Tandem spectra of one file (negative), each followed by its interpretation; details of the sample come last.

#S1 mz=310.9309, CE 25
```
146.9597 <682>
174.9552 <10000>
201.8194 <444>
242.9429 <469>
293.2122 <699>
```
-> Likely inorganic or metal-containing ion. Confidence 0.80. The spectrum may be mixed. RT 22.8 min.

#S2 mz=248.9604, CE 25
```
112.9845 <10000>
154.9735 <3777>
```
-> Likely inorganic or metal-containing ion. Confidence 0.80. The spectrum may be mixed. RT 22.8 min.

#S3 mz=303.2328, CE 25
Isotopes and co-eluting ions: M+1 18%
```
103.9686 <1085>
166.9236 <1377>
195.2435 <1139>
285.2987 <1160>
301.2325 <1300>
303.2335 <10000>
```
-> Tentative composition C20H31O2-. Possibly formed in the source. RT 22.8 min.

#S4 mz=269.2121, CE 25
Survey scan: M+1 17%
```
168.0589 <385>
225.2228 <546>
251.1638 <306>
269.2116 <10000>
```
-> Tentative composition C16H29O3-. RT 22.8 min.

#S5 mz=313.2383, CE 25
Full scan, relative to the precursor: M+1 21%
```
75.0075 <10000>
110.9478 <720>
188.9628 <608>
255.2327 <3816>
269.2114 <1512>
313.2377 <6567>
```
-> C18H33O4-; most likely C18H34O4 as [M-H]-. No structure assigned. RT 22.8 min.

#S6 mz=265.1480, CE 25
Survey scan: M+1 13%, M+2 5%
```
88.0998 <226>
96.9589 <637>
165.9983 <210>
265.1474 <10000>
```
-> Tentative composition C12H25O4S-. RT 22.8 min.

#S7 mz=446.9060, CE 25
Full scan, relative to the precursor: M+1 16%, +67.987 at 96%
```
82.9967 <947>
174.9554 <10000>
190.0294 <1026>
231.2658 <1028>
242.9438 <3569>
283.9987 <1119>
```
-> Likely inorganic or metal-containing ion. A better scan would help confirm this. Confidence 0.78. RT 22.9 min.

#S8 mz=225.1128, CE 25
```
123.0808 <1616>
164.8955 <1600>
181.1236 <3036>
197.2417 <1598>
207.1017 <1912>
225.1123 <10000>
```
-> Tentative composition C12H17O4-. Confidence 0.59. The spectrum may be mixed. RT 22.9 min.
Peak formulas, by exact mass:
- 123.0808 C8H11O-
- 181.1236 C11H17O2- (CO2 lost)
- 207.1017 C12H15O3- (H2O lost)
- 225.1123 precursor

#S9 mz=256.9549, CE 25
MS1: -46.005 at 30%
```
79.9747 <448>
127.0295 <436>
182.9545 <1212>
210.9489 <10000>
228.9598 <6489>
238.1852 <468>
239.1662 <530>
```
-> Likely inorganic or metal-containing ion. Confidence 0.80. RT 22.9 min.

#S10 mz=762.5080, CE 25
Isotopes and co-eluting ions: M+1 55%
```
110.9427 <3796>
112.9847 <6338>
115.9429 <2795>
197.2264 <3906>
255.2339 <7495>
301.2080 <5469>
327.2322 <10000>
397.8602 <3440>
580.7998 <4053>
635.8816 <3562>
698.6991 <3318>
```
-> Probably PE 38:6, C43H74NO8P, as [M-H]-. RT 22.9 min.

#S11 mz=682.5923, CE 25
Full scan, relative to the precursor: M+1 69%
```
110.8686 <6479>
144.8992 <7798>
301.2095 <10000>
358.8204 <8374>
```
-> Likely inorganic or metal-containing ion. Confidence 0.65. RT 22.9 min.

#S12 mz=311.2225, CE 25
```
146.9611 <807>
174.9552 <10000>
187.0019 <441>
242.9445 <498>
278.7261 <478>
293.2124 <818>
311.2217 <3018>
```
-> Tentative composition C18H31O4-. Much of the strong signal is not assigned to this ion. The spectrum may be mixed. RT 22.9 min.

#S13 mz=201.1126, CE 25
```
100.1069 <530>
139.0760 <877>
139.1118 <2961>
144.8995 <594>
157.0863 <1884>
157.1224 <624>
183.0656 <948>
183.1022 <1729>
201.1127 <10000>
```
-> Tentatively Sebacic acid, O=C(O)CCCCCCCCC(=O)O or a related isomer (C10H18O4, [M-H]-). Confidence 0.67. The spectrum may be mixed. RT 22.9 min.
Ranked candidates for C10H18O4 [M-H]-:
- Sebacic acid, O=C(O)CCCCCCCCC(=O)O (0.34)
- not listed (0.66)
Peak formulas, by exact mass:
- 139.0760 C8H11O2- (C2H6O2 lost)
- 139.1118 C9H15O- (CH2O3 lost)
- 157.0863 C8H13O3- (C2H4O lost)
- 157.1224 C9H17O2- (CO2 lost)
- 183.1022 C10H15O3- (H2O lost)
- 201.1127 precursor

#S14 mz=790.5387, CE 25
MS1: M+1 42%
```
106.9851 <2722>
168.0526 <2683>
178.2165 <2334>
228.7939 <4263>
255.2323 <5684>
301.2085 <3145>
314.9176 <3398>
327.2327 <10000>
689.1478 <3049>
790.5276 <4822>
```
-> C45H77NO8P-; most likely C45H78NO8P as [M-H]-. No structure assigned. Class: Glycerophospholipids. A better scan would help confirm this. Confidence 0.93. RT 22.9 min.
Peak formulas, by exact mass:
- 255.2323 C16H31O2-
- 327.2327 C22H31O2-

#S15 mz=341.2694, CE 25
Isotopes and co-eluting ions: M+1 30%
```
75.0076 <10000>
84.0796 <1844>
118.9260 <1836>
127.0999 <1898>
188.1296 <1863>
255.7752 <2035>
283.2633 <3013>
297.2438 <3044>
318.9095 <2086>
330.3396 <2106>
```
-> Tentative composition C20H37O4-. A better scan would help confirm this. RT 22.9 min.

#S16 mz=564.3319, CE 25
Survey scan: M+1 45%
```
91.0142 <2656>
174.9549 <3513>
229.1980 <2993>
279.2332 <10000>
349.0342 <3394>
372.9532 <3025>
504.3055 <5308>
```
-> A weak lead: LPC 18:2, C26H50NO7P, [M+HCOO]-. RT 22.9 min.

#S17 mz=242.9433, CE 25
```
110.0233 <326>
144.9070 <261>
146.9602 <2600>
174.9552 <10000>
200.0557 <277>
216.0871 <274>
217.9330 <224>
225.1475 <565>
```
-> Likely inorganic or metal-containing ion. A better scan would help confirm this. Confidence 0.78. The spectrum may be mixed. RT 22.9 min.

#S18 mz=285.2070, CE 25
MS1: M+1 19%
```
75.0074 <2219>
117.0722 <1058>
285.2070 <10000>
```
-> Tentative composition C16H29O4-. A better scan would help confirm this. RT 22.9 min.

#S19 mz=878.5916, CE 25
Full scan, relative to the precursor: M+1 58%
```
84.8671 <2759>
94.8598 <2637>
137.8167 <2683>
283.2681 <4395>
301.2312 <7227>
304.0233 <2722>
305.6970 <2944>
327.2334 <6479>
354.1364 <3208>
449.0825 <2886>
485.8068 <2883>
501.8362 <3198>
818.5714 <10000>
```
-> Tentative composition C49H85NO10P-. RT 22.9 min.

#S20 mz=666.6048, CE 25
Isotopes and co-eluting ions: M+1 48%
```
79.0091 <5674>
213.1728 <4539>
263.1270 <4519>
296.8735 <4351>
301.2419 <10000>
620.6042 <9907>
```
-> Tentative composition C41H80NO5-. RT 22.9 min.

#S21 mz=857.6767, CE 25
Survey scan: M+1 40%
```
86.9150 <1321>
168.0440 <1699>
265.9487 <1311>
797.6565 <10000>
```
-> Tentative composition C48H94N2O8P-. RT 22.9 min.

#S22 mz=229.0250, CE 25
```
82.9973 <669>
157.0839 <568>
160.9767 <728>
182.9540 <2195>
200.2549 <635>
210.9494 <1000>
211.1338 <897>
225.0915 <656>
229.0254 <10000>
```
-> Likely inorganic or metal-containing ion. A better scan would help confirm this. Confidence 0.78. The spectrum may be mixed. RT 22.9 min.

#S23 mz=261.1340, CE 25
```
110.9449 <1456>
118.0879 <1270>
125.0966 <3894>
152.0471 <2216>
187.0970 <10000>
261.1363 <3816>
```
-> Tentative composition C12H21O6-. Class: Hydroxy acids and derivatives. Confidence 0.74. The spectrum may be mixed. RT 22.9 min.
Peak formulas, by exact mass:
- 125.0966 C8H13O-
- 187.0970 C9H15O4- (C3H6O2 lost)
- 261.1363 precursor

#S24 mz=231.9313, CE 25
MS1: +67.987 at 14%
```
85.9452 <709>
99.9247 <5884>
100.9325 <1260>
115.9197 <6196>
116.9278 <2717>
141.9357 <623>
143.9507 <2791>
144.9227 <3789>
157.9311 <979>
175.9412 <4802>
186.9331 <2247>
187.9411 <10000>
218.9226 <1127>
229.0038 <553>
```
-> Likely inorganic or metal-containing ion. Confidence 0.80. RT 22.9 min.

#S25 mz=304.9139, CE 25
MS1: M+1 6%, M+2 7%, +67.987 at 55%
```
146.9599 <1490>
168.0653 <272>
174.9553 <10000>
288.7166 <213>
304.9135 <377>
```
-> Likely inorganic or metal-containing ion. Confidence 0.65. RT 22.9 min.

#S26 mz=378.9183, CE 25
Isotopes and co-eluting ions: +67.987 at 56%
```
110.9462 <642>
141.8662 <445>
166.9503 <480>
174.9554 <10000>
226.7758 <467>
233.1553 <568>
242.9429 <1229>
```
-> Likely inorganic or metal-containing ion. A better scan would help confirm this. Confidence 0.78. RT 22.9 min.

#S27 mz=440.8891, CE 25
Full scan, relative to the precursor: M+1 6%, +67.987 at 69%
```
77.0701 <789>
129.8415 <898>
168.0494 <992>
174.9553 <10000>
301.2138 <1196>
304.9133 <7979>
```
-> Likely inorganic or metal-containing ion. A better scan would help confirm this. Confidence 0.78. RT 23.0 min.

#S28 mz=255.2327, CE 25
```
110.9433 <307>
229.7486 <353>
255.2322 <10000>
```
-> Ion formula C16H31O2-; adduct and structure open. Possibly formed in the source. The spectrum may be mixed. RT 23.0 min.

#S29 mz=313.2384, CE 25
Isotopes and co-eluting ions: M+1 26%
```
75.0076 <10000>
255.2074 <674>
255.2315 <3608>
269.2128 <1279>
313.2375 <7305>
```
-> C18H33O4-; most likely C18H34O4 as [M-H]-. No structure assigned. RT 23.0 min.

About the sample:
Instrument: Thermo Q Exactive Plus Orbitrap
Sample metadata: run type: pooled QC; method: negative mode, reversed phase C18; material: Liver; chromatography: Reversed phase; ACQUITY UPLC CSH C18 (100 x 2.1mm,1.7um)
Study: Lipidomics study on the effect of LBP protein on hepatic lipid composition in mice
